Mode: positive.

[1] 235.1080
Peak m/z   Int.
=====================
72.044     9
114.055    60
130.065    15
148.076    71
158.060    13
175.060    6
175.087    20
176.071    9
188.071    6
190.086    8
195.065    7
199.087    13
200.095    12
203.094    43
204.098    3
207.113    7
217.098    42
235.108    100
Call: Tentatively N-[3-(2-formamidophenyl)-3-oxopropyl]acetamide, CC(=O)NCCC(=O)c1ccccc1NC=O (C12H14N2O3, [M+H]+). Likely class: Organooxygen compounds. Elutes at 2.8 min.
Peak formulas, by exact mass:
  235.108: C12H15N2O3+ (precursor)
  207.113: C11H15N2O2+ loss of CO
  200.095: C12H12N2O+•
  199.087: C12H11N2O+ loss of 2 H2O
  190.086: C11H12NO2+ loss of CH3NO
  188.071: C11H10NO2+ loss of CH5NO
  176.071: C10H10NO2+ loss of C2H5NO
  175.087: C10H11N2O+ loss of C2H4O2
  158.060: C10H8NO+ loss of C2H7NO2
  148.076: C9H10NO+ loss of C3H5NO2
  130.065: C9H8N+
  114.055: C5H8NO2+
  72.044: C3H6NO+
Structure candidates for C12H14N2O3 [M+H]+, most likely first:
  0.59 N-[3-(2-formamidophenyl)-3-oxopropyl]acetamide, CC(=O)NCCC(=O)c1ccccc1NC=O
  0.41 none of these

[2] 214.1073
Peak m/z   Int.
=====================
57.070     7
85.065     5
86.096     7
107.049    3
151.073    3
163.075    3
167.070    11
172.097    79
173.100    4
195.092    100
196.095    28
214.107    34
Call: Tentative composition C10H16NO4+. Elutes at 2.9 min.

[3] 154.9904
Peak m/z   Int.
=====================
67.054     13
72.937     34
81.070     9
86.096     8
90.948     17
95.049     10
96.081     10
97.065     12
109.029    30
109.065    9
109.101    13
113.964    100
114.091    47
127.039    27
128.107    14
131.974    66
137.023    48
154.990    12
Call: Probably not a sample metabolite as such: iron adduct ion, FeC4H7N2O+. Elutes at 2.9 min.

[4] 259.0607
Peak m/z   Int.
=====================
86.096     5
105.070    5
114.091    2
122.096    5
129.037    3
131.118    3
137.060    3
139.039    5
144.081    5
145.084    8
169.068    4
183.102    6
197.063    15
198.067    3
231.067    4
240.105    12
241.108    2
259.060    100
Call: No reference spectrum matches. Formula: undetermined. Losses from the precursor: CO to 231.067. By mass alone: 139.039 C7H7O3+, 137.060 C8H9O2+, 114.091 C6H12NO+, 105.070 C8H9+. Elutes at 2.9 min.

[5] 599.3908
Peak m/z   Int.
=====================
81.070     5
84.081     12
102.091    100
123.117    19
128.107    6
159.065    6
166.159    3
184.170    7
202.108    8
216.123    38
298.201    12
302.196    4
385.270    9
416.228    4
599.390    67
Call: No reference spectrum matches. Tentative formulas, best first: C31H55N2O9+ 0.59. Under C31H55N2O9+: main product ions: 385.270 C20H37N2O5+, 298.201 C16H28NO4+, 216.123 C10H18NO4+, 202.108 C9H16NO4+, 184.170 C11H22NO+, 159.065 C7H11O4+, 128.107 C7H14NO+, 123.117 C9H15+, 102.091 C5H12NO+, 84.081 C5H10N+, 81.070 C6H9+. Elutes at 2.9 min.

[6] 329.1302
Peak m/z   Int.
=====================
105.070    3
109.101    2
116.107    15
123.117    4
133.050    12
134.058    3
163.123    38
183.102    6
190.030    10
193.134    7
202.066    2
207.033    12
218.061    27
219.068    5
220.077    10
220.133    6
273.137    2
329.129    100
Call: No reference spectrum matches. Formula: undetermined. By mass alone: 163.123 C10H15N2+, 123.117 C9H15+, 116.107 C6H14NO+, 109.101 C8H13+, 105.070 C8H9+. Elutes at 2.9 min.

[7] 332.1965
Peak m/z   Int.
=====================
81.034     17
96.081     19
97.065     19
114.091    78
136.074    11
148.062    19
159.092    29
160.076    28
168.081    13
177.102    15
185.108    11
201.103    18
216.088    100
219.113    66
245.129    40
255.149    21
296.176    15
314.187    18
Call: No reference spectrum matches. Formula: undetermined. Losses from the precursor: H2O to 314.187, 2 H2O to 296.176. By mass alone: 159.092 C10H11N2+, 114.091 C6H12NO+, 97.065 C6H9O+, 96.081 C6H10N+, 81.034 C5H5O+. Commonly read as 159.092 (tryptophan immonium), though other structures fit. Elutes at 2.9 min.

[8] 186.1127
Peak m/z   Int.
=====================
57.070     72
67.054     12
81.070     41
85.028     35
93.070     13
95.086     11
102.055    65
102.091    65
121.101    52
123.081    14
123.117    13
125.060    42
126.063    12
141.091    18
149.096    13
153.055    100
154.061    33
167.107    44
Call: Composition C9H16NO3+; not identified further. This scan alone may not settle the call. Elutes at 2.9 min.
Peak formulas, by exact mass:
  141.091: C8H13O2+ loss of CH3NO
  125.060: C7H9O2+ loss of C2H7NO
  123.081: C8H11O+ loss of CH5NO2
  95.086: C7H11+ loss of C2H5NO3
  93.070: C7H9+ loss of C2H7NO3
  85.028: C4H5O2+
  81.070: C6H9+
  67.054: C5H7+
  57.070: C4H9+

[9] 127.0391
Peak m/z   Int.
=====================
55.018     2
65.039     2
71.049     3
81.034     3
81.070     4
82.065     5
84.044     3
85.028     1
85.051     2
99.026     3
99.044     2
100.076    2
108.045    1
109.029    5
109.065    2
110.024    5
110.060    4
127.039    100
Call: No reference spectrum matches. Formula: undetermined. Losses from the precursor: H2O to 109.029, CO to 99.044, C2H2O to 85.028, CH2O2 to 81.034. By mass alone: 109.029 C6H5O2+, 99.044 C5H7O2+, 85.028 C4H5O2+, 81.034 C5H5O+, 71.049 C4H7O+, 65.039 C5H5+, 55.018 C3H3O+. Elutes at 2.9 min.

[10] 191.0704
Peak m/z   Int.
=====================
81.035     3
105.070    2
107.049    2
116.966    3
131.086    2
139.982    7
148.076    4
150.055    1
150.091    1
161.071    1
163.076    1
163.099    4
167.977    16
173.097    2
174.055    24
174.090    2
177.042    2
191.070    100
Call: Tentative composition C11H11O3+. This scan alone may not settle the call. Elutes at 3.0 min.

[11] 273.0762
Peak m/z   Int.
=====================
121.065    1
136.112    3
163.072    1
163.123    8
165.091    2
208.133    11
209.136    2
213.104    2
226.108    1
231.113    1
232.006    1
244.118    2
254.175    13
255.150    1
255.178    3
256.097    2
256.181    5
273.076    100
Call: Tentative composition C15H13O5+. This scan alone may not settle the call. Elutes at 3.0 min.

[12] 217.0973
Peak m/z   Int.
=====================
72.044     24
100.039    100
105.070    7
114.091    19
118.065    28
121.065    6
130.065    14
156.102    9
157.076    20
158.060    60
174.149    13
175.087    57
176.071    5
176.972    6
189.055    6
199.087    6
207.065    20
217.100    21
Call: Tentatively N-Acetyl-beta-oxotryptamine, CC(=O)NCC(=O)c1c[nH]c2ccccc12 (C12H12N2O2, [M+H]+). Likely class: Indoles and derivatives. Elutes at 3.0 min.
Peak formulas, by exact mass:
  217.100: C12H13N2O2+ (precursor)
  199.087: C12H11N2O+ loss of H2O
  176.071: C10H10NO2+ loss of C2H3N
  175.087: C10H11N2O+ loss of C2H2O
  158.060: C10H8NO+ loss of C2H5NO
  157.076: C10H9N2+ loss of C2H4O2
  130.065: C9H8N+ loss of C3H5NO2
  121.065: C8H9O+ loss of C4H4N2O
  118.065: C8H8N+ loss of C4H5NO2
  105.070: C8H9+
  100.039: C4H6NO2+
  72.044: C3H6NO+
Structure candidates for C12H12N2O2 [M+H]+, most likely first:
  0.68 N-Acetyl-beta-oxotryptamine, CC(=O)NCC(=O)c1c[nH]c2ccccc12
  0.04 N-[(1S)-1-(1H-indol-3-yl)-2-oxoethyl]acetamide, CC(=O)NC(C=O)c1c[nH]c2ccccc12
  0.28 none of these

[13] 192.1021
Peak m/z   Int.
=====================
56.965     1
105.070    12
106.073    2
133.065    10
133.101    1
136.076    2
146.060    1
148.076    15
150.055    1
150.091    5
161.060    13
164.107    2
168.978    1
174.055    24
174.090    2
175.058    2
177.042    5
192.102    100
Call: Composition C11H14NO2+; not identified further. Elutes at 3.0 min.
Peak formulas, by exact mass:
  192.102: C11H14NO2+ (precursor)
  164.107: C10H14NO+ loss of CO
  161.060: C10H9O2+ loss of CH5N
  150.091: C9H12NO+ loss of C2H2O
  150.055: C8H8NO2+ loss of C3H6
  148.076: C9H10NO+ loss of C2H4O
  146.060: C9H8NO+ loss of C2H6O
  136.076: C8H10NO+ loss of C3H4O
  133.101: C10H13+ loss of CHNO2
  133.065: C9H9O+ loss of C2H5NO
  105.070: C8H9+ loss of C3H5NO2

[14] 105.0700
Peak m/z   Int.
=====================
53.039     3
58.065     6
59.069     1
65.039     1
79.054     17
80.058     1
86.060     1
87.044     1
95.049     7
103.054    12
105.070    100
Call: Composition C8H9+; not identified further. Elutes at 3.0 min.

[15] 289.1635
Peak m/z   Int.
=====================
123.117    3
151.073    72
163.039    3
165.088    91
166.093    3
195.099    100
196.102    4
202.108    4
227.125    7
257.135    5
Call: Tentatively COCN(CO)c1nc(N)nc(N(COC)COC)n1 (C10H20N6O4, [M+H]+). Likely class: Organooxygen compounds. Elutes at 3.0 min.
Peak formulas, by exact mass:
  257.135: C9H17N6O3+ loss of CH4O
  227.125: C8H15N6O2+ loss of C2H6O2
  195.099: C7H11N6O+ loss of C3H10O3
Structure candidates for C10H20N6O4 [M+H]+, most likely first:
  0.50 COCN(CO)c1nc(N)nc(N(COC)COC)n1
  0.13 COCNc1nc(NCOC)nc(N(CO)COC)n1
  0.37 none of these

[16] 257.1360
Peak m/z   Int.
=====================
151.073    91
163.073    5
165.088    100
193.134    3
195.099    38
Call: Tentative composition C9H17N6O3+. Elutes at 3.0 min.
Peak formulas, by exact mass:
  195.099: C7H11N6O+ loss of C2H6O2
  165.088: C6H9N6+ loss of C3H8O3
  163.073: C6H7N6+ loss of C3H10O3
Structure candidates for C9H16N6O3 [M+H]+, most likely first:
  0.11 COCNc1nc(NCC=O)nc(NCOC)n1
  0.05 N-[4,6-bis(methoxymethylamino)-1,3,5-triazin-2-yl]acetamide, COCNc1nc(NCOC)nc(NC(C)=O)n1
  0.84 none of these

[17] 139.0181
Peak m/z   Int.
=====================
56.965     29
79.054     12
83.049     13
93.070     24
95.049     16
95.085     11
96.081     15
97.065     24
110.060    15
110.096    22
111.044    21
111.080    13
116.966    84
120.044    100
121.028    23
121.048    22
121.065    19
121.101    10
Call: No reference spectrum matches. Formula: undetermined. Elutes at 3.1 min.

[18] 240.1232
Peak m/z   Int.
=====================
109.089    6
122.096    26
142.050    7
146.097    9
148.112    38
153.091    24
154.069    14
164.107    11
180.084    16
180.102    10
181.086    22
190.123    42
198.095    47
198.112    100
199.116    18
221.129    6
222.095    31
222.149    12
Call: Ion C12H18NO4+, likely [M+H]+ of C12H17NO4; structure open. Elutes at 3.1 min.
Peak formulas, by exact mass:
  198.112: C10H16NO3+ loss of C2H2O
  181.086: C10H13O3+ loss of C2H5NO
  180.102: C10H14NO2+ loss of C2H4O2
  164.107: C10H14NO+ loss of C2H4O3
  153.091: C9H13O2+ loss of C3H5NO2
  148.112: C10H14N+ loss of C2H4O4
  146.097: C10H12N+ loss of C2H6O4
  142.050: C6H8NO3+ loss of C6H10O
  122.096: C8H12N+

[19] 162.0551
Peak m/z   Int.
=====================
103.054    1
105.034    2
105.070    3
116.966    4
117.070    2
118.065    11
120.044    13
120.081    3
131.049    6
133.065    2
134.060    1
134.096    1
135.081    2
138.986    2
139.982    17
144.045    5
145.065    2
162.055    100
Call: Composition C9H8NO2+; not identified further. Elutes at 3.1 min.

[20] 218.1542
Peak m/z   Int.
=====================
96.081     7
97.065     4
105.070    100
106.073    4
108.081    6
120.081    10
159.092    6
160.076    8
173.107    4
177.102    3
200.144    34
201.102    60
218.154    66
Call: Ion C14H20NO+, likely [M+H]+ of C14H19NO; structure open. Elutes at 3.1 min.
Peak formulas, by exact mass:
  218.154: C14H20NO+ (precursor)
  200.144: C14H18N+ loss of H2O
  160.076: C10H10NO+ loss of C4H10
  120.081: C8H10N+ loss of C6H10O
  108.081: C7H10N+
  105.070: C8H9+
  96.081: C6H10N+

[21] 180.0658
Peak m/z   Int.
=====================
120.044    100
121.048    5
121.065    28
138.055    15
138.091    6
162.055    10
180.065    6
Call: Tentatively N-Acetylanthranilic acid, CC(=O)Nc1ccccc1C(=O)O (C9H9NO3, [M+H]+). Elutes at 3.1 min.
Peak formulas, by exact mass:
  180.065: C9H10NO3+ (precursor)
  162.055: C9H8NO2+ loss of H2O
  138.055: C7H8NO2+ loss of C2H2O
  121.065: C8H9O+ loss of CHNO2
  120.044: C7H6NO+ loss of C2H4O2
Structure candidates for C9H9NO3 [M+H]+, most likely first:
  0.67 N-Acetylanthranilic acid, CC(=O)Nc1ccccc1C(=O)O
  0.04 4-Acetamidobenzoic acid, CC(=O)Nc1ccc(C(=O)O)cc1
  0.29 none of these

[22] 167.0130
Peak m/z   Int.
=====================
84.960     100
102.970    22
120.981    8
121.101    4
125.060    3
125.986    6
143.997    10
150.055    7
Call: Reads as inorganic or metal-containing ion. Elutes at 3.1 min.

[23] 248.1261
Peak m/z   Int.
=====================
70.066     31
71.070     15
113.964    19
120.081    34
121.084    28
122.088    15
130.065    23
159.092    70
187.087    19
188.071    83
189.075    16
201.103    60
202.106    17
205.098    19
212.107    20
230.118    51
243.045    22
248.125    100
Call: Composition C12H19NNaO3+; not identified further. This ion alone may not settle the call. Elutes at 3.1 min.

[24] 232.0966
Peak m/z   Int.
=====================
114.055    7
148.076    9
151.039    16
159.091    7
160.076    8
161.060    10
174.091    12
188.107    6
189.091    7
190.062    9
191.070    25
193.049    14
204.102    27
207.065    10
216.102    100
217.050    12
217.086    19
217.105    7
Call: Tentative composition C13H14NO3+. Elutes at 3.1 min.

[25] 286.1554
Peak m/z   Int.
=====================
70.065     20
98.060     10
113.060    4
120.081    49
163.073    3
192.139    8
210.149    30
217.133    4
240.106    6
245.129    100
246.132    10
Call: Tentative composition C16H20N3O2+. Elutes at 3.1 min.
Peak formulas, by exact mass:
  245.129: C14H17N2O2+ loss of C2H3N
  217.133: C13H17N2O+ loss of C3H3NO
  192.139: C12H18NO+ loss of C4H2N2O
  120.081: C8H10N+
  113.060: C6H9O2+
  98.060: C5H8NO+
  70.065: C4H8N+

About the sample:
Organism or sample type: Alternaria
Mass spectrometer: Q Exactive
Preparation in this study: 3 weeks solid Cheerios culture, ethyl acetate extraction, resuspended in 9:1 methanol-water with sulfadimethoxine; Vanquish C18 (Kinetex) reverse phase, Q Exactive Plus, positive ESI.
Time: 3 weeks
Method: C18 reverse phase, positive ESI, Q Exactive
Extract: ethyl acetate
Material: fungal culture extract
Data set: Chemical and Genetic Fungal Diversity
